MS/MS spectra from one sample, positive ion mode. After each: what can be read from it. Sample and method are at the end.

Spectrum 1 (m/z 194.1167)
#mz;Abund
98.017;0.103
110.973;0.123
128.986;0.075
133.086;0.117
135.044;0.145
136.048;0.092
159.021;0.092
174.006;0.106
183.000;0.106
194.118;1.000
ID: Ion formula probably C11H16NO2+. Retention time: 4.1 min.

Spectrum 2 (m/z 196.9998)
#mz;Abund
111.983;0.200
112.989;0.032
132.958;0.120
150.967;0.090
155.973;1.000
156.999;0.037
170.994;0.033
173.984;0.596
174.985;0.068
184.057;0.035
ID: Likely inorganic or metal-containing ion. Confidence 0.80. Retention time: 3.4 min.

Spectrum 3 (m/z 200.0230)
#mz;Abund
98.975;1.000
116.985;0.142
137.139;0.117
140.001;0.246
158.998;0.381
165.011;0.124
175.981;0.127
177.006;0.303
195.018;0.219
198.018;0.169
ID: Likely calcium adduct ion: CaC6H10NO4+. Confidence 0.96. Retention time: 3.9 min.

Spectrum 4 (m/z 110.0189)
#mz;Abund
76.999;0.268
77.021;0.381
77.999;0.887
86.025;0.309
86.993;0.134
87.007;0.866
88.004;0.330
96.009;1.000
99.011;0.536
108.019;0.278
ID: Likely magnesium adduct ion: MgC2H7O2Na+. This scan alone may not settle the call. Confidence 0.80. Retention time: 3.3 min.

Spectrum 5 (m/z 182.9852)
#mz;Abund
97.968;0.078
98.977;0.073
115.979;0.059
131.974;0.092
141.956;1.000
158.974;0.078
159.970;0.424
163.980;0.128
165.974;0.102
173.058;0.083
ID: Likely inorganic or metal-containing ion. This scan alone may not settle the call. Confidence 0.78. Retention time: 3.4 min.

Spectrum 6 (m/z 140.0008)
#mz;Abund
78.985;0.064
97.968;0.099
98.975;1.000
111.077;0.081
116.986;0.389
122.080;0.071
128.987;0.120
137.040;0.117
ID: Likely calcium adduct ion: CaC4H6NO2+. Confidence 0.67. Retention time: 3.8 min.

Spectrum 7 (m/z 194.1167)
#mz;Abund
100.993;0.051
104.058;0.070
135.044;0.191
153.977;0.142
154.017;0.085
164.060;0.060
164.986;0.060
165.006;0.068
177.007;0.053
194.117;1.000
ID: Ion formula probably C11H16NO2+. Retention time: 3.3 min.

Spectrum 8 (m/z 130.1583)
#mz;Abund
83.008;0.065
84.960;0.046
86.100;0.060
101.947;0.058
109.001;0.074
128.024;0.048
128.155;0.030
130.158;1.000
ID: The ion is C8H20N+. This scan alone may not settle the call. Retention time: 3.5 min.

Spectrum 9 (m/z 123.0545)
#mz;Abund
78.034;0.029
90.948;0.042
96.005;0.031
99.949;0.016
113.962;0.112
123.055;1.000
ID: Ion formula probably C6H7N2O+. Retention time: 3.6 min.

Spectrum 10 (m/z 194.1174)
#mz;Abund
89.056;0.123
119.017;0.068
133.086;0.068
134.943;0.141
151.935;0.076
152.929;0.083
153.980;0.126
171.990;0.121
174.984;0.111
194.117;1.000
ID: Ion formula probably C11H16NO2+. Retention time: 3.4 min.

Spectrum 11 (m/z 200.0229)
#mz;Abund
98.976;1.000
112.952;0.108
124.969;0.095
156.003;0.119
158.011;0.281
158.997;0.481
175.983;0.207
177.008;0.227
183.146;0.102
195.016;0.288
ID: Likely calcium adduct ion: CaC6H10NO4+. Confidence 0.97. Retention time: 4.0 min.

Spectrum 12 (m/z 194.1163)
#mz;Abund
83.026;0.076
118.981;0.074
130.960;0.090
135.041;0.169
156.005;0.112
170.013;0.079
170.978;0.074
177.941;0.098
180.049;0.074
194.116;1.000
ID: Ion formula probably C11H16NO2+. This scan alone may not settle the call. Retention time: 4.1 min.

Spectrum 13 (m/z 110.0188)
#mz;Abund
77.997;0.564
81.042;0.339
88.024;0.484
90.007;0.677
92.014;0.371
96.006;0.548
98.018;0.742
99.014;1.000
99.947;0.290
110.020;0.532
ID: Likely magnesium adduct ion: MgC2H7O2Na+. This scan alone may not settle the call. Confidence 0.80. Retention time: 3.9 min.

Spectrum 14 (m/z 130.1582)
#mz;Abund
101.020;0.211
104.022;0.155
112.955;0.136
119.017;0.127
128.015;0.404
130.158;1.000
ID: Ion formula probably C8H20N+. Retention time: 3.5 min.

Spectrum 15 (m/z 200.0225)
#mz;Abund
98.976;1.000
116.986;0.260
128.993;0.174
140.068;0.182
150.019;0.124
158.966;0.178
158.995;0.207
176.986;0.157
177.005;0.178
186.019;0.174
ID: Likely calcium adduct ion: CaC6H10NO4+. This scan alone may not settle the call. Confidence 0.95. Retention time: 4.0 min.

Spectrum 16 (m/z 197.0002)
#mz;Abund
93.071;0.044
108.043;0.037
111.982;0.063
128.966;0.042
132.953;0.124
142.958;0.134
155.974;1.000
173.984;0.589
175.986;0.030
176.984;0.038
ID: Likely inorganic or metal-containing ion. Confidence 0.80. Retention time: 3.4 min.

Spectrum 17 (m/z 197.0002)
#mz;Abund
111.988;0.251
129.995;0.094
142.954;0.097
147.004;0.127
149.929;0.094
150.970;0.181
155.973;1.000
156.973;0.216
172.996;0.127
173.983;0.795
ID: Likely inorganic or metal-containing ion. Confidence 0.80. Retention time: 4.0 min.

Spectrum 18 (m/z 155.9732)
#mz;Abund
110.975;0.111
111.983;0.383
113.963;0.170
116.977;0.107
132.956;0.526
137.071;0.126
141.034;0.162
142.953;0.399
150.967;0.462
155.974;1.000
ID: Likely inorganic or metal-containing ion. Confidence 0.80. Retention time: 3.6 min.

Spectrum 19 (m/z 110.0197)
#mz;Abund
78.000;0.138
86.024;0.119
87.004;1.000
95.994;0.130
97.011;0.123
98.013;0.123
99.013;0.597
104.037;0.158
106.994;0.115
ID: Likely magnesium adduct ion: MgC2H7O2Na+. This scan alone may not settle the call. Confidence 0.80. Retention time: 3.9 min.

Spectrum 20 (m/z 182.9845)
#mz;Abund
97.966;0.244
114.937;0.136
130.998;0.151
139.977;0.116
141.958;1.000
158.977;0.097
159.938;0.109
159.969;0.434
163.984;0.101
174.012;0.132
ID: Likely inorganic or metal-containing ion. This scan alone may not settle the call. Confidence 0.73. Retention time: 3.4 min.

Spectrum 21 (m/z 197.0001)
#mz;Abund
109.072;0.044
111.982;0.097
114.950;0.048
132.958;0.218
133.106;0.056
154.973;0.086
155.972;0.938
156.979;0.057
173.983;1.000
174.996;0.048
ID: Likely inorganic or metal-containing ion. Confidence 0.80. Retention time: 3.4 min.

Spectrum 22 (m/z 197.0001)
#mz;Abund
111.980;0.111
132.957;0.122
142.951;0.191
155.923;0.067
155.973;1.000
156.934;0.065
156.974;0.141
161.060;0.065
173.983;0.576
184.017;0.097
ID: Likely inorganic or metal-containing ion. Confidence 0.80. Retention time: 4.0 min.

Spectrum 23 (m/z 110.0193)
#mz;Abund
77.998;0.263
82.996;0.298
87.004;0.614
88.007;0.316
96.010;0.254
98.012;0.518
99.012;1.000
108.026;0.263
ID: Likely magnesium adduct ion: MgC2H7O2Na+. This scan alone may not settle the call. Confidence 0.80. Retention time: 4.0 min.

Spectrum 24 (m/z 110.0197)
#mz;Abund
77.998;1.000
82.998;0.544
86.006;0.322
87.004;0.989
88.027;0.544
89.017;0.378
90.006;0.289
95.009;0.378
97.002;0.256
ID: Likely magnesium adduct ion: MgC2H7O2Na+. This scan alone may not settle the call. Confidence 0.78. Retention time: 3.5 min.

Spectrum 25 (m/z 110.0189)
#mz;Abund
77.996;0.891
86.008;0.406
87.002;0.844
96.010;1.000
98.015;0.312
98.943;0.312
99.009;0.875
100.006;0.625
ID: Likely magnesium adduct ion: MgC2H7O2Na+. Confidence 0.81. Retention time: 4.3 min.

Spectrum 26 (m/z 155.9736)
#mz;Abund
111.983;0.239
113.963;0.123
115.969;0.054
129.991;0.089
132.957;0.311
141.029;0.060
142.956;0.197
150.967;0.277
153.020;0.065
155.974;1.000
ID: Likely inorganic or metal-containing ion. Confidence 0.80. Retention time: 3.6 min.

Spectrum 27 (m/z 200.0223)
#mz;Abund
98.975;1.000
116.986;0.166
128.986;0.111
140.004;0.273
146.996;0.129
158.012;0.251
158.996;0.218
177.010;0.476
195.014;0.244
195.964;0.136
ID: Likely calcium adduct ion: CaC6H10NO4+. Confidence 0.97. Retention time: 3.7 min.

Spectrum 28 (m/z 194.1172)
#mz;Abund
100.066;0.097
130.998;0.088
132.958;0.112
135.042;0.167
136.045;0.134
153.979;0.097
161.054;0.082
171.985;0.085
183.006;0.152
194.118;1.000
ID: Ion formula probably C11H16NO2+. Retention time: 3.5 min.

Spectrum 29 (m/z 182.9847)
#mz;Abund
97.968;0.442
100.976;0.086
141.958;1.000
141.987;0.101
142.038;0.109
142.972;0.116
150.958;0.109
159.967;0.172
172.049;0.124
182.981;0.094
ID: Likely iron adduct ion: FeC5H7N2O2+. Confidence 0.70. Retention time: 3.4 min.

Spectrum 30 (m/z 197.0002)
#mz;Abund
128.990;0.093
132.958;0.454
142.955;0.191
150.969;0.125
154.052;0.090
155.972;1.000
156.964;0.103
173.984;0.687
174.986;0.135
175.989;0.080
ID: Likely inorganic or metal-containing ion. Confidence 0.80. Retention time: 4.0 min.

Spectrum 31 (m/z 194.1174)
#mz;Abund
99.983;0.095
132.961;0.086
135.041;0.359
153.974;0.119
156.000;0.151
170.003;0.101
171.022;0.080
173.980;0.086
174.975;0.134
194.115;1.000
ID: Ion formula probably C11H16NO2+. Retention time: 3.6 min.

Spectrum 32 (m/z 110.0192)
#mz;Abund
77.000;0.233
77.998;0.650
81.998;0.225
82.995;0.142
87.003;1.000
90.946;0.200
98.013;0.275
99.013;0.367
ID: Likely magnesium adduct ion: MgC2H7O2Na+. This scan alone may not settle the call. Confidence 0.80. Retention time: 3.9 min.

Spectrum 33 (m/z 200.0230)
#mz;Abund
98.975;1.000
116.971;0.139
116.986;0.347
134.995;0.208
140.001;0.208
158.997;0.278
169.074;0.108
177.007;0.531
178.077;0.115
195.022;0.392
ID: Likely calcium adduct ion: CaC6H10NO4+. Confidence 0.97. Retention time: 3.8 min.

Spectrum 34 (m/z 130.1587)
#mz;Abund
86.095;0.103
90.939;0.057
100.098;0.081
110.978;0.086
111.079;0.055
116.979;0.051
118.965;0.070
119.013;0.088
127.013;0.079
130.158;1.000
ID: The ion is C8H20N+. Retention time: 3.5 min.

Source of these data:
Organism: Mus musculus
Acquired on: maXis
Health: autism spectrum disorder model
Data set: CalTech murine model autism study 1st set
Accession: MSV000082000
